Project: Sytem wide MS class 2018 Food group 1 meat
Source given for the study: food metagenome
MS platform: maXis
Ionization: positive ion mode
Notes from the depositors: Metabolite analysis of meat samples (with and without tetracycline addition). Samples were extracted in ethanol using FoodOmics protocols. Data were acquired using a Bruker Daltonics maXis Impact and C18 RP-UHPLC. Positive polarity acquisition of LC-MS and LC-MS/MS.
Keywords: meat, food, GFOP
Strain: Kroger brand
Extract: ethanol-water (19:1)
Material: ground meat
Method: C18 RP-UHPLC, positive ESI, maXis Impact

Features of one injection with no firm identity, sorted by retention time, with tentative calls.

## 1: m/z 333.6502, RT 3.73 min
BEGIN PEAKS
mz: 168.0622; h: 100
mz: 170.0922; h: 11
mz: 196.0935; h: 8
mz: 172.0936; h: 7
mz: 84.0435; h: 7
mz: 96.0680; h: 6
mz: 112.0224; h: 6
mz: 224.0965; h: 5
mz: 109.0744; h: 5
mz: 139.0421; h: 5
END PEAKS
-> By mass alone: 84.0435 C4H6NO+.

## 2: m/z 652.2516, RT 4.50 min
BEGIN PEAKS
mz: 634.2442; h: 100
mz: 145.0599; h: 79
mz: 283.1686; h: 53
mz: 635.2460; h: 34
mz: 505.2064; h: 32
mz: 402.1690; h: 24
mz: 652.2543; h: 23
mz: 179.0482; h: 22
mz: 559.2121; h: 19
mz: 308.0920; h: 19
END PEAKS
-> Ion C30H42N3O11S+, likely [M+H]+ of C30H41N3O11S; structure open. Confidence 0.75.
Peak assignments: 652.2543: precursor; 634.2442: C30H40N3O10S+; 559.2121: C28H35N2O8S+; 505.2064: C26H33O10+; 402.1690: C17H28N3O6S+; 145.0599: C5H9N2O3+

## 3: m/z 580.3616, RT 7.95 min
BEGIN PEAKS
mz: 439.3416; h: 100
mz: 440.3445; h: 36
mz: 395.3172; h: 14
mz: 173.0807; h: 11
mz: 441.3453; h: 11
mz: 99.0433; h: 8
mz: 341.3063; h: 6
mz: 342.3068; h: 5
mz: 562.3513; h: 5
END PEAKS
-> Tentatively the lipid PE 23:1;O (C28H54NO9P, [M+H]+). Confidence 0.85.
Peak assignments: 562.3513: C28H53NO8P+; 439.3416: C26H47O5+; 341.3063: C21H41O3+; 173.0807: C8H13O4+; 99.0433: C5H7O2+

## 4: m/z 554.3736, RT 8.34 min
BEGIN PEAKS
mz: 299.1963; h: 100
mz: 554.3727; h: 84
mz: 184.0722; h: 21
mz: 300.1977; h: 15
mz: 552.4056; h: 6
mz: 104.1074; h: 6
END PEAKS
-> By mass alone: 104.1074 C5H14NO+. Formula candidates: C27H58NO6P2+ (89% of fragment height).

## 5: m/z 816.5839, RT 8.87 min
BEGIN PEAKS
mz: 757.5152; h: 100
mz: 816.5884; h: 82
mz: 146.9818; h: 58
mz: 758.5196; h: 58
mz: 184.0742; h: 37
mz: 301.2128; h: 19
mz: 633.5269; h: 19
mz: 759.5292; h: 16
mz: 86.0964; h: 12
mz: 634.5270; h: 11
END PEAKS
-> Probably PC O-38:5, C46H84NO7P, as [M+Na]+. Confidence 0.80.
Peak assignments: 816.5884: precursor; 759.5292: C43H77NaO7P+; 758.5196: C43H76NaO7P+•; 757.5152: C43H75NaO7P+; 634.5270: C37H74NNaO3P+; 633.5269: C43H69O3+; 301.2128: C18H30NaO2+; 146.9818: C2H5NaO4P+; 86.0964: C5H12N+

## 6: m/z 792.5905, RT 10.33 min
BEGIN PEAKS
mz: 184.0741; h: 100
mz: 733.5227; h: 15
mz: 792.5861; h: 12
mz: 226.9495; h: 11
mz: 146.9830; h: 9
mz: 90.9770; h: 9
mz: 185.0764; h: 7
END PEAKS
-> Ion C46H83NO7P+, likely [M+H]+ of C46H82NO7P; structure open. Likely class: Glycerophospholipids. Confidence 0.81.
Peak assignments: 792.5861: precursor; 184.0741: C5H15NO4P+

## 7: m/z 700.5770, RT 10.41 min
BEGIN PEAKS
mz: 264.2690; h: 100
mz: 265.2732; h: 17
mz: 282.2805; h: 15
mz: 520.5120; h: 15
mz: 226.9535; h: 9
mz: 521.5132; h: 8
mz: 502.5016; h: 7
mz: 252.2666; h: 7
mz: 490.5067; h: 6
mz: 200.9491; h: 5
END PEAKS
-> Tentatively the lipid HexCer 34:1;O2 (C40H77NO8, [M+H]+). This scan alone may not settle the call. Confidence 0.63.
Peak assignments: 264.2690: C18H34N+

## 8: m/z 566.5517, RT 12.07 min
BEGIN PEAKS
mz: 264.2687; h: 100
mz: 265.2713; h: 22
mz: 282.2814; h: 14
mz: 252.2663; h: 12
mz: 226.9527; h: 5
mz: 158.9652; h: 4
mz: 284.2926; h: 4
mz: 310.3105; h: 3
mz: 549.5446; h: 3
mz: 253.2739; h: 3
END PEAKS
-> Tentatively the lipid Cer 36:1;O2 (C36H71NO3, [M+H]+). This ion alone may not settle the call. Confidence 0.57.
Peak assignments: 264.2687: C18H34N+

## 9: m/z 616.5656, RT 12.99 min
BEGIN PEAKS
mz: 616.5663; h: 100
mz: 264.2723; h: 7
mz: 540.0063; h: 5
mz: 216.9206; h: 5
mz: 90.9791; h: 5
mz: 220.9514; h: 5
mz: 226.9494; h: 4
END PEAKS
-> Reads as inorganic or metal-containing ion. Confidence 0.80.
